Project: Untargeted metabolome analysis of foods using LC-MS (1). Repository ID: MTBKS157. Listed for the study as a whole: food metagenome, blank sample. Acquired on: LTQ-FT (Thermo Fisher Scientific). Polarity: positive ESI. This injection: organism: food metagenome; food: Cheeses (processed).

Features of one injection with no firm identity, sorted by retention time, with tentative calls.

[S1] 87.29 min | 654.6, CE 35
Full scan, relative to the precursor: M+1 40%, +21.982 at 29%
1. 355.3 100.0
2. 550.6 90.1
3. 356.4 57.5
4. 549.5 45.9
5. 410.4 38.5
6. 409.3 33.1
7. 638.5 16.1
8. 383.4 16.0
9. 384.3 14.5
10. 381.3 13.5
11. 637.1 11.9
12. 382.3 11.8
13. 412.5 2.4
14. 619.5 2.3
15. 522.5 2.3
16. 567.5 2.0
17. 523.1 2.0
Ion formula probably C39H76NO6+. A better scan would help confirm this.

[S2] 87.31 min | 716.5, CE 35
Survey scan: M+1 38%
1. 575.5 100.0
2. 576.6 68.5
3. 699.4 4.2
Ion formula probably C39H75NO8P+.

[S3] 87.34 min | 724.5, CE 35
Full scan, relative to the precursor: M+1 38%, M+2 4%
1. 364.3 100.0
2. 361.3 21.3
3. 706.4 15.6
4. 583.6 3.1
Ion formula probably C41H75NO7P+. A better scan would help confirm this.

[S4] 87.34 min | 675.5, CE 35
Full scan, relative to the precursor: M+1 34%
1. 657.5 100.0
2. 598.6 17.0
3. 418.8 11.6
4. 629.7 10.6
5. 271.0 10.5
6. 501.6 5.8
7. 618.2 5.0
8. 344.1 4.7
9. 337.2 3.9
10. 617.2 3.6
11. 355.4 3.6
Likely inorganic or metal-containing ion.

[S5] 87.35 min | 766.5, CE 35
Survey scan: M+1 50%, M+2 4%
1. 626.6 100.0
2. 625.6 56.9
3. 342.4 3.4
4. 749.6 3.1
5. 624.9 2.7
Ion formula probably C43H77NO8P+. A better scan would help confirm this.

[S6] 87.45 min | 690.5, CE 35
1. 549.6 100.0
Likely inorganic or metal-containing ion. The spectrum may be mixed.

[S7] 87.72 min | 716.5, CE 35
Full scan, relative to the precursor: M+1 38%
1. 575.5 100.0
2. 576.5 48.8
Ion formula probably C39H75NO8P+.

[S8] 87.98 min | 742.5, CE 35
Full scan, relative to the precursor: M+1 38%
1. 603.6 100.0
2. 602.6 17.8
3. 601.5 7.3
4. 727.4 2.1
Ion formula probably C41H77NO8P+.

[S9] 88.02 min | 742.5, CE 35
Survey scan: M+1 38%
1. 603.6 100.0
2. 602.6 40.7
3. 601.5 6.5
Ion formula probably C41H77NO8P+. A better scan would help confirm this.

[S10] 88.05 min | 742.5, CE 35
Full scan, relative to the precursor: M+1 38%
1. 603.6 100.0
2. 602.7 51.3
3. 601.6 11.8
Ion formula probably C41H77NO8P+. A better scan would help confirm this.

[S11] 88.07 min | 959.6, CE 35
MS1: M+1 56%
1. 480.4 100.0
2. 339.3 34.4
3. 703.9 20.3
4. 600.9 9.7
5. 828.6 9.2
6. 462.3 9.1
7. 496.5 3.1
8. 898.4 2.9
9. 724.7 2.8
A weak lead: LPE 18:1, C23H46NO7P, [2M+H]+. This ion alone may not settle the call.

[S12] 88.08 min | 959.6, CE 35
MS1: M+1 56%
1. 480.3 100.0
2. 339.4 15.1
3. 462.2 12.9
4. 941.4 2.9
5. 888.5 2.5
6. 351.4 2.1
A weak lead: LPE 18:1, C23H46NO7P, [2M+H]+. This ion alone may not settle the call.

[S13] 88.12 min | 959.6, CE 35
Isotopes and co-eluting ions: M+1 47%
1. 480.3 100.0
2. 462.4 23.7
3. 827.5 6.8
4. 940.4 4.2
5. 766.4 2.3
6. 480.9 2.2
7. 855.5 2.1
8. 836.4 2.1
A weak lead: LPE 18:1, C23H46NO7P, [2M+H]+. This ion alone may not settle the call.

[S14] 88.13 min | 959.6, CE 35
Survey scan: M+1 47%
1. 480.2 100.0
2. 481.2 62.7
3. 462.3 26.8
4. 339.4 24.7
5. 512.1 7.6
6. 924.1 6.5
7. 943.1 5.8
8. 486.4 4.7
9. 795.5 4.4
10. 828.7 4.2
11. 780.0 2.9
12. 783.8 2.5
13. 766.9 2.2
A weak lead: LPE 18:1, C23H46NO7P, [2M+H]+. This ion alone may not settle the call.

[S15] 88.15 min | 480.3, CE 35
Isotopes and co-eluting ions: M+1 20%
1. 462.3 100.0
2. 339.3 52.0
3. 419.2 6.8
Ion formula probably C23H47NO7P+. A better scan would help confirm this.

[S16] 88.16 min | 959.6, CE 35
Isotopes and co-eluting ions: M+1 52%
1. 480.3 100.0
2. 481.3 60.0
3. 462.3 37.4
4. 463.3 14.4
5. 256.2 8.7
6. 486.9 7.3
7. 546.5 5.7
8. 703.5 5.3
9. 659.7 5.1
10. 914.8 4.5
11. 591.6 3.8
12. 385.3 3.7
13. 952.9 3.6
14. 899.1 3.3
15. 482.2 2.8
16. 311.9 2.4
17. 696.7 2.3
A weak lead: LPE 18:1, C23H46NO7P, [2M+H]+. This ion alone may not settle the call.

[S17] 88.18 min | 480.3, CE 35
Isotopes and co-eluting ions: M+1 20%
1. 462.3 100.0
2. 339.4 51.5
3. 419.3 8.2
Ion formula probably C23H47NO7P+. A better scan would help confirm this.

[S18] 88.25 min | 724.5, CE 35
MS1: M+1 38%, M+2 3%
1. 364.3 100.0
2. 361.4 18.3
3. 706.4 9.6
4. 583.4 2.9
Ion formula probably C41H75NO7P+. This ion alone may not settle the call.

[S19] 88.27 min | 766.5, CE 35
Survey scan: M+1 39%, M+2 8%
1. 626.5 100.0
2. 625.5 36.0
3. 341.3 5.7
Ion formula probably C43H77NO8P+.

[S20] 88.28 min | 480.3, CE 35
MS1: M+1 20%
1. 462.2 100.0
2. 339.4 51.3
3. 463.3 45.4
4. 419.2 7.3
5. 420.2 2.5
Ion formula probably C23H47NO7P+. A better scan would help confirm this.

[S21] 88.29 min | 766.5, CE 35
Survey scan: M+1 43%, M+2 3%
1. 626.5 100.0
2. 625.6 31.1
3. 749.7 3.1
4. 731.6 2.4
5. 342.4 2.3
Ion formula probably C43H77NO8P+. A better scan would help confirm this.

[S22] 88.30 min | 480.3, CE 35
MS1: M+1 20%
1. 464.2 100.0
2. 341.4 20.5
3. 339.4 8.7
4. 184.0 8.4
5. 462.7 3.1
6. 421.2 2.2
Ion formula probably C23H47NO7P+. A better scan would help confirm this.
